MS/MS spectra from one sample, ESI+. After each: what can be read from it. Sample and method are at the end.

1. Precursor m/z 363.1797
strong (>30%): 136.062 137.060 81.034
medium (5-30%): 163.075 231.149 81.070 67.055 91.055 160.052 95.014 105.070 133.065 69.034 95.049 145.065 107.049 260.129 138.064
Ion formula C20H27O6+; adduct and structure open. Confidence 1.00. Collision energy 27.5.
Annotated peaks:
- 67.055: C5H7+
- 69.034: C4H5O+
- 81.034: C5H5O+
- 81.070: C6H9+
- 91.055: C7H7+
- 95.014: C5H3O2+
- 95.049: C6H7O+
- 105.070: C8H9+
- 107.049: C7H7O+
- 133.065: C9H9O+
- 137.060: C8H9O2+
- 145.065: C10H9O+
- 160.052: C10H8O2+•
- 163.075: C10H11O2+

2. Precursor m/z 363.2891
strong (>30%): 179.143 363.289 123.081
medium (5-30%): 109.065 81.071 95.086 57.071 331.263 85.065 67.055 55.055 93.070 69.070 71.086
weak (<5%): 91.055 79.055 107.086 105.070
Tentatively methyl 11-(3,4-dimethyl-5-pentylfuran-2-yl)undec-10-enoate, CCCCCc1oc(C=CCCCCCCCCC(=O)OC)c(C)c1C or a related isomer (C23H38O3, [M+H]+). Class: Fatty Acyls. Confidence 0.57. Collision energy 27.5.
Possible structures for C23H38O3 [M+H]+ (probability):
- methyl 11-(3,4-dimethyl-5-pentylfuran-2-yl)undec-10-enoate, CCCCCc1oc(C=CCCCCCCCCC(=O)OC)c(C)c1C: 57%
- none of these: 43%
Annotated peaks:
- 55.055: C4H7+
- 57.071: C4H9+
- 67.055: C5H7+
- 69.070: C5H9+
- 71.086: C5H11+
- 79.055: C6H7+
- 81.071: C6H9+
- 85.065: C5H9O+
- 91.055: C7H7+
- 93.070: C7H9+
- 95.086: C7H11+
- 107.086: C8H11+
- 109.065: C7H9O+
- 123.081: C8H11O+
- 179.143: C12H19O+ loss of C11H20O2
- 331.263: C22H35O2+ loss of CH4O
- 363.289: precursor

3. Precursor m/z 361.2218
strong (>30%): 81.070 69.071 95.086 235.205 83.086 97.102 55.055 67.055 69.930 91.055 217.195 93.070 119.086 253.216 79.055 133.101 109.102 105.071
Low-mass fragments fit 133.101 C10H13+, 119.086 C9H11+, 109.102 C8H13+, 97.102 C7H13+, 95.086 C7H11+, 93.070 C7H9+, 83.086 C6H11+, 81.070 C6H9+. No confident formula. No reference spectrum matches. Collision energy 27.5.

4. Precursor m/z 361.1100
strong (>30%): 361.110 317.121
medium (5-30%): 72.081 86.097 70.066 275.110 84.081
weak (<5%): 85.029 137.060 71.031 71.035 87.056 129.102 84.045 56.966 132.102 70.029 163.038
Precursor loses CO2 to 317.121, C3H2O3 to 275.110. Low-mass fragments fit 137.060 C8H9O2+, 132.102 C6H14NO2+, 129.102 C6H13N2O+, 87.056 C3H7N2O+, 85.029 C4H5O2+, 84.081 C5H10N+, 84.045 C4H6NO+. No confident formula. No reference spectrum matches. Collision energy 27.5.

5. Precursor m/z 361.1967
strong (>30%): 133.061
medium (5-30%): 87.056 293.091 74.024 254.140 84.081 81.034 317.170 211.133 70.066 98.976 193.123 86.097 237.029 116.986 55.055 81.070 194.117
C16H29N2O7+; most likely C16H28N2O7 as [M+H]+. No structure assigned. Class: Carboxylic acids and derivatives. Confidence 0.82. Collision energy 27.5.
Annotated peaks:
- 55.055: C4H7+
- 70.066: C4H8N+
- 74.024: C2H4NO2+
- 81.034: C5H5O+
- 81.070: C6H9+
- 84.081: C5H10N+
- 86.097: C5H12N+
- 87.056: C3H7N2O+
- 133.061: C4H9N2O3+
- 193.123: C12H17O2+ loss of C4H12N2O5
- 194.117: C11H16NO2+ loss of C5H13NO5
- 211.133: C12H19O3+ loss of C4H10N2O4
- 317.170: C14H25N2O6+ loss of C2H4O

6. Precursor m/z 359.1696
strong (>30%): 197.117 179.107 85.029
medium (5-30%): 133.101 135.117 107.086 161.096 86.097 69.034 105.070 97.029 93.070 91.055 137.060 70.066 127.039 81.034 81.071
Precursor loses C6H10O5 to 197.117, C6H12O6 to 179.107. Low-mass fragments fit 137.060 C8H9O2+, 135.117 C10H15+, 133.101 C10H13+, 127.039 C6H7O3+, 107.086 C8H11+, 105.070 C8H9+, 97.029 C5H5O2+, 93.070 C7H9+, 91.055 C7H7+, 86.097 C5H12N+, 85.029 C4H5O2+. No confident formula. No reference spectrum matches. Collision energy 27.5.

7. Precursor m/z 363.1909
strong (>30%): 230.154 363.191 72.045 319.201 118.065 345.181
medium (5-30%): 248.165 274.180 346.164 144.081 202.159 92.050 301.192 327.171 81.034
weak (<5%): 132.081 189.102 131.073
Tentative composition C19H27N2O5+. Confidence 0.88. Collision energy 27.5.
Annotated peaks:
- 72.045: C3H6NO+
- 81.034: C5H5O+
- 92.050: C6H6N+
- 118.065: C8H8N+
- 132.081: C9H10N+
- 144.081: C10H10N+
- 189.102: C11H13N2O+ loss of C8H14O4
- 202.159: C14H20N+ loss of C5H7NO5
- 230.154: C15H20NO+ loss of C4H7NO4
- 248.165: C15H22NO2+ loss of C4H5NO3
- 274.180: C17H24NO2+ loss of C2H3NO3
- 301.192: C18H25N2O2+ loss of CH2O3
- 319.201: C18H27N2O3+ loss of CO2
- 327.171: C19H23N2O3+ loss of 2 H2O
- 345.181: C19H25N2O4+ loss of H2O
- 363.191: precursor

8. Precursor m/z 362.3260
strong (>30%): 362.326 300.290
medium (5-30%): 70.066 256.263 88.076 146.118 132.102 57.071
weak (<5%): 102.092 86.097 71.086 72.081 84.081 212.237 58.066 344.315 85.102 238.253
Tentatively CCCCCCCCCCCCN(CCOCCO)CCOCCO or a related isomer (C20H43NO4, [M+H]+). Class: Organonitrogen compounds. Confidence 0.56. Collision energy 27.5.
Possible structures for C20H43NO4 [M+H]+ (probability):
- CCCCCCCCCCCCN(CCOCCO)CCOCCO: 56%
- none of these: 44%
Annotated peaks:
- 57.071: C4H9+
- 58.066: C3H8N+
- 70.066: C4H8N+
- 71.086: C5H11+
- 72.081: C4H10N+
- 84.081: C5H10N+
- 86.097: C5H12N+
- 88.076: C4H10NO+
- 102.092: C5H12NO+
- 132.102: C6H14NO2+
- 146.118: C7H16NO2+
- 212.237: C14H30N+ loss of C6H14O4
- 256.263: C16H34NO+ loss of C4H10O3
- 300.290: C18H38NO2+ loss of C2H6O2
- 344.315: C20H42NO3+ loss of H2O
- 362.326: precursor

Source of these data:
Study organism: Sesbania cannabina
Acquired on: Q Exactive
Dataset: Reference metabolome of Sesbania cannabina, several tissues, redundant spectra removed
